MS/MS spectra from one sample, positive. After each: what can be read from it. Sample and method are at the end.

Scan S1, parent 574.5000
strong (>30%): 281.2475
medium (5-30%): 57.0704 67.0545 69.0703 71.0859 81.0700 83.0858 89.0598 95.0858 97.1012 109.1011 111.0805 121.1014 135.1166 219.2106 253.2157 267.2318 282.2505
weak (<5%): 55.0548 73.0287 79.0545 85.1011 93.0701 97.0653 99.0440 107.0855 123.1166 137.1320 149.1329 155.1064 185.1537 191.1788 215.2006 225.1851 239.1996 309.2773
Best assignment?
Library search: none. No formula scored well. Fragments with one fitting formula: 135.1166 C10H15+, 121.1014 C9H13+, 111.0805 C7H11O+, 109.1011 C8H13+, 97.1012 C7H13+, 95.0858 C7H11+, 89.0598 C4H9O2+, 83.0858 C6H11+, 81.0700 C6H9+, 71.0859 C5H11+, 69.0703 C5H9+, 67.0545 C5H7+, 57.0704 C4H9+. Retention time: 211 s.

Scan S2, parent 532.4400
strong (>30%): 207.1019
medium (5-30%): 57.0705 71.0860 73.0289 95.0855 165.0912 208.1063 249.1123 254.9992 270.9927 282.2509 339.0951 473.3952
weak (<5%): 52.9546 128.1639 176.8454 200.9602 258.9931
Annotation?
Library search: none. Ranked ion formulas (unconfirmed): C30H62NO4S+ (67% of fragment height). Top candidate: [M+H]+ of C30H61NO4S. If C30H62NO4S+: fragment formulas: 165.0912 C10H13O2+, 95.0855 C7H11+, 73.0289 C3H5O2+, 71.0860 C5H11+, 57.0705 C4H9+. Retention time: 212 s.

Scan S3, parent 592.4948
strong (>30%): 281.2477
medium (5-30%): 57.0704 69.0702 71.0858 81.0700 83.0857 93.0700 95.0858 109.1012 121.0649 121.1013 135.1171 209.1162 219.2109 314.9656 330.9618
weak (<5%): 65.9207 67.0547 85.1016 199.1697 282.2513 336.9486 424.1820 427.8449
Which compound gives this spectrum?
Tentative composition C36H66NO5+. Estimated probability 0.61. Retention time: 212 s.
Peak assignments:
  57.0704 C4H9+
  67.0547 C5H7+
  69.0702 C5H9+
  71.0858 C5H11+
  81.0700 C6H9+
  83.0857 C6H11+
  85.1016 C6H13+
  93.0700 C7H9+
  95.0858 C7H11+
  109.1012 C8H13+
  121.0649 C8H9O+
  121.1013 C9H13+
  135.1171 C10H15+
  199.1697 C12H23O2+
  219.2109 C16H27+
  281.2477 C18H33O2+

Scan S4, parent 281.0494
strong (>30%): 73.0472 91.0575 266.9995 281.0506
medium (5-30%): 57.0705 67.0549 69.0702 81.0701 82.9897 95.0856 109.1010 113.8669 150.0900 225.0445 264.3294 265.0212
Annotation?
Reads as siloxane background ion. Estimated probability 0.95. Retention time: 213 s.

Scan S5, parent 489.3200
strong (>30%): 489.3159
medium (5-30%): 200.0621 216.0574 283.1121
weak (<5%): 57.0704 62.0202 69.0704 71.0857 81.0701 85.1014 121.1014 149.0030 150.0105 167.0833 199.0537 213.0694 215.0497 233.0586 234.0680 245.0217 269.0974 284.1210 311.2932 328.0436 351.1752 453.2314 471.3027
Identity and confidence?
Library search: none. No formula scored well. Fragments with one fitting formula: 121.1014 C9H13+, 85.1014 C6H13+, 81.0701 C6H9+, 71.0857 C5H11+, 69.0704 C5H9+, 57.0704 C4H9+. Retention time: 213 s.

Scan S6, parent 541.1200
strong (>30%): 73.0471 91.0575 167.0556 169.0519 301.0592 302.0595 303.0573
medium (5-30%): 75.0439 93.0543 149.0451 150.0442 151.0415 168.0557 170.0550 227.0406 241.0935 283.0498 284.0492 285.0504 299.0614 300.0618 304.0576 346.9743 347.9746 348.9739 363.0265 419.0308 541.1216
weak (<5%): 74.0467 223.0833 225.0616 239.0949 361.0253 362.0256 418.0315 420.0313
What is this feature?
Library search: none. No formula scored well. Fragments with one fitting formula: 168.0557 C10H6N3+, 93.0543 C3H9O3+, 75.0439 C3H7O2+. Retention time: 213 s.

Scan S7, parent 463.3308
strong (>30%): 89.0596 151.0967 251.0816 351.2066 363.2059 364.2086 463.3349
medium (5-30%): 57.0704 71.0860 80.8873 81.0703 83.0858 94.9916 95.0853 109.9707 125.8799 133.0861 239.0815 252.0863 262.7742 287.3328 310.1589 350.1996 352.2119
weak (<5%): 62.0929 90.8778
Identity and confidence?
Ion C30H43N2O2+, likely [M+H]+ of C30H42N2O2; structure open. Likely class: Anthracenes. Estimated probability 0.86. Retention time: 214 s.
Peak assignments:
  57.0704 C4H9+
  71.0860 C5H11+
  81.0703 C6H9+
  83.0858 C6H11+
  95.0853 C7H11+
  239.0815 C14H11N2O2+
  251.0816 C15H11N2O2+
  350.1996 C22H26N2O2+•
  351.2066 C22H27N2O2+ loss of C8H16
  363.2059 C23H27N2O2+ loss of C7H16
  463.3349 precursor
Structure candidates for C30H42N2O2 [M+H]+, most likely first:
  1,4-bis(2-ethylhexylamino)anthracene-9,10-dione, CCCCC(CC)CNc1ccc(NCC(CC)CCCC)c2c1C(=O)c1ccccc1C2=O: 18%
  1,4-bis(octylamino)anthracene-9,10-dione, CCCCCCCCNc1ccc(NCCCCCCCC)c2c1C(=O)c1ccccc1C2=O: 15%
  something else: 67%

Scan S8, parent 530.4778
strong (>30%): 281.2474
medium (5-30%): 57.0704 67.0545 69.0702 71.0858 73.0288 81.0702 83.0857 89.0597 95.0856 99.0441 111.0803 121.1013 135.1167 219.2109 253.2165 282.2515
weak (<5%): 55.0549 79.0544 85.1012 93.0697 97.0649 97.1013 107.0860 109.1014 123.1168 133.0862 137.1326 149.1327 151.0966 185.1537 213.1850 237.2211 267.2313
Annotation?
Tentative composition C31H64NO5+. Estimated probability 0.57. Retention time: 214 s.
Peak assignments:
  57.0704 C4H9+
  67.0545 C5H7+
  69.0702 C5H9+
  71.0858 C5H11+
  73.0288 C3H5O2+
  81.0702 C6H9+
  83.0857 C6H11+
  85.1012 C6H13+
  95.0856 C7H11+
  97.1013 C7H13+
  99.0441 C5H7O2+
  109.1014 C8H13+
  111.0803 C7H11O+
  121.1013 C9H13+
  135.1167 C10H15+
  219.2109 C16H27+
  253.2165 C16H29O2+
  281.2474 C18H33O2+

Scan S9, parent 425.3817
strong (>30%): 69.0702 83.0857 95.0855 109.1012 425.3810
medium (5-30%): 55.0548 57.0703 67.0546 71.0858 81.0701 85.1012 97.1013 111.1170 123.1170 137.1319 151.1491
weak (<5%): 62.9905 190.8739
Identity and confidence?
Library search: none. Ranked ion formulas (unconfirmed): C27H53OS+ (94% of fragment height). Fragments with one fitting formula: 137.1319 C10H17+, 123.1170 C9H15+, 111.1170 C8H15+, 109.1012 C8H13+, 97.1013 C7H13+, 95.0855 C7H11+, 85.1012 C6H13+, 83.0857 C6H11+, 81.0701 C6H9+, 71.0858 C5H11+, 69.0702 C5H9+, 67.0546 C5H7+, 57.0703 C4H9+, 55.0548 C4H7+. Retention time: 215 s.

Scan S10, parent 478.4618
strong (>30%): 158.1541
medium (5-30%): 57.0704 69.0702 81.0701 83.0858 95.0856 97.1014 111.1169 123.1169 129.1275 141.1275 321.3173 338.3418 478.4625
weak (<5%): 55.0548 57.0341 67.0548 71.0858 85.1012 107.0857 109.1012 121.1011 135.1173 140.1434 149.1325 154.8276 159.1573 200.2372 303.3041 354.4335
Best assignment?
Tentative composition C31H60NO2+. Estimated probability 0.59. Retention time: 215 s.
Peak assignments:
  55.0548 C4H7+
  57.0704 C4H9+
  67.0548 C5H7+
  69.0702 C5H9+
  71.0858 C5H11+
  81.0701 C6H9+
  83.0858 C6H11+
  95.0856 C7H11+
  97.1014 C7H13+
  109.1012 C8H13+
  111.1169 C8H15+
  123.1169 C9H15+
  129.1275 C8H17O+
  140.1434 C9H18N+
  141.1275 C9H17O+
  158.1541 C9H20NO+
  338.3418 C22H44NO+ loss of C9H16O
  478.4625 precursor

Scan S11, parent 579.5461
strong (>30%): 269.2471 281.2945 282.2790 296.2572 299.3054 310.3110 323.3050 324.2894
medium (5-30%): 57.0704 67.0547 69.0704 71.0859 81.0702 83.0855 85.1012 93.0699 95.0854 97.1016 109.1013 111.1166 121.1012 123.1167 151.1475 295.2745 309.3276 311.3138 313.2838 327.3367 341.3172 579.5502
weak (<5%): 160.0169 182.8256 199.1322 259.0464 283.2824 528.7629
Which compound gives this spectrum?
Ion C36H71N2O3+, likely [M+H]+ of C36H70N2O3; structure open. Estimated probability 0.76. Retention time: 215 s.
Peak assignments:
  57.0704 C4H9+
  67.0547 C5H7+
  69.0704 C5H9+
  71.0859 C5H11+
  81.0702 C6H9+
  83.0855 C6H11+
  85.1012 C6H13+
  93.0699 C7H9+
  95.0854 C7H11+
  97.1016 C7H13+
  109.1013 C8H13+
  111.1166 C8H15+
  121.1012 C9H13+
  123.1167 C9H15+
  151.1475 C11H19+
  199.1322 C11H19O3+
  269.2471 C17H33O2+
  281.2945 C18H37N2+
  282.2790 C18H36NO+
  295.2745 C18H35N2O+
  296.2572 C18H34NO2+
  299.3054 C18H39N2O+
  309.3276 C20H41N2+
  310.3110 C20H40NO+
  313.2838 C18H37N2O2+
  323.3050 C20H39N2O+
  324.2894 C20H38NO2+
  327.3367 C20H43N2O+
  341.3172 C20H41N2O2+
  579.5502 precursor
Structure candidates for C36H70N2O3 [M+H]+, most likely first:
  CCCCCCCCCCCCCCCC(=O)NCCN(C(C)=O)C(=O)CCCCCCCCCCCCCCC (in silico): 15%
  something else: 85%

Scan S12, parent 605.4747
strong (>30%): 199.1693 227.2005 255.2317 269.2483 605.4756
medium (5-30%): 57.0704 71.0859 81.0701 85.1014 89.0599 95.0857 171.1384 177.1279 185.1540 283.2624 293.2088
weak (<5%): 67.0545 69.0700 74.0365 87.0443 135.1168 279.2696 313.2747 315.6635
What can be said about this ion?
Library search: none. Ranked ion formulas (unconfirmed): C37H65O6+ (93% of fragment height); C32H65N2O8+ (98% of fragment height). Fragments with one fitting formula: 171.1384 C10H19O2+, 95.0857 C7H11+, 89.0599 C4H9O2+, 85.1014 C6H13+, 81.0701 C6H9+, 71.0859 C5H11+, 57.0704 C4H9+. Retention time: 216 s.

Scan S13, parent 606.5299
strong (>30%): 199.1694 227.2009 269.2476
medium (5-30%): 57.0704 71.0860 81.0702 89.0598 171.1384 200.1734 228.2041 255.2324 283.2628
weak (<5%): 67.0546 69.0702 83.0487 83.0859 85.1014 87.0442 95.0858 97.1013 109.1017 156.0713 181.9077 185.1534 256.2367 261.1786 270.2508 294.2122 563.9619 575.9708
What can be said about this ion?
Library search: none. Ranked ion formulas (unconfirmed): C34H72NO7+ (85% of fragment height). Top candidate: [M+NH4]+ of C34H68O7. If C34H72NO7+: peaks explained: 283.2628 C18H35O2+, 269.2476 C17H33O2+, 255.2324 C16H31O2+, 227.2009 C14H27O2+, 199.1694 C12H23O2+, 185.1534 C11H21O2+, 171.1384 C10H19O2+, 95.0858 C7H11+, 85.1014 C6H13+, 81.0702 C6H9+, 71.0860 C5H11+, 57.0704 C4H9+. Retention time: 216 s.

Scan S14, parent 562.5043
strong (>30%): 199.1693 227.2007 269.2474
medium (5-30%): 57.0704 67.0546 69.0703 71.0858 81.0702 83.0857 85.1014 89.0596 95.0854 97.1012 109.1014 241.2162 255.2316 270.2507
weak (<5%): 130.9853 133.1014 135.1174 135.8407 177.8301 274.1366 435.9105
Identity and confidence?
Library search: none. Ranked ion formulas (unconfirmed): C32H68NO6+ (93% of fragment height). Top candidate: [M+NH4]+ of C32H64O6. If C32H68NO6+: fragments: 269.2474 C17H33O2+, 255.2316 C16H31O2+, 241.2162 C15H29O2+, 227.2007 C14H27O2+, 199.1693 C12H23O2+, 109.1014 C8H13+, 97.1012 C7H13+, 95.0854 C7H11+, 85.1014 C6H13+, 83.0857 C6H11+, 81.0702 C6H9+, 71.0858 C5H11+, 69.0703 C5H9+, 67.0546 C5H7+, 57.0704 C4H9+. Retention time: 216 s.

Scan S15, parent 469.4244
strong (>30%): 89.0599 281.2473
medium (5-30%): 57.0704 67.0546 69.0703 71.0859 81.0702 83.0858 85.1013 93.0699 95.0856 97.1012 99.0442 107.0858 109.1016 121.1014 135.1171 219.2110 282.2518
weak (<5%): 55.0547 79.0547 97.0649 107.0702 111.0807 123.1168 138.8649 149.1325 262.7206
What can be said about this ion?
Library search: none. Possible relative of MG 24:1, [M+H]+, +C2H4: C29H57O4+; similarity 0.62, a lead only. Ranked ion formulas (unconfirmed): C29H57O4+ (96% of fragment height). Top candidate: [M+H]+ of C29H56O4. If C29H57O4+: fragments: 281.2473 C18H33O2+, 219.2110 C16H27+, 135.1171 C10H15+, 123.1168 C9H15+, 121.1014 C9H13+, 111.0807 C7H11O+, 109.1016 C8H13+, 107.0858 C8H11+, 99.0442 C5H7O2+, 97.1012 C7H13+, 95.0856 C7H11+, 93.0699 C7H9+, 85.1013 C6H13+, 83.0858 C6H11+, 81.0702 C6H9+, 71.0859 C5H11+, 69.0703 C5H9+, 67.0546 C5H7+, 57.0704 C4H9+, 55.0547 C4H7+. Retention time: 219 s.

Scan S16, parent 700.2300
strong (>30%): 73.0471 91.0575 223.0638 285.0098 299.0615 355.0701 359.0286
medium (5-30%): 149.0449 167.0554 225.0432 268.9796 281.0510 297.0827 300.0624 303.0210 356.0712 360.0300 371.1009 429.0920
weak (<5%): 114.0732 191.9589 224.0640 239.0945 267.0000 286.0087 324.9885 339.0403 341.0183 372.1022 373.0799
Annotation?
Reads as siloxane background ion. Estimated probability 0.95. Retention time: 220 s.

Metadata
Mass spectrometer: Q Exactive
Run type: blank
Title: ABX 3D Mouse Plates 22-28
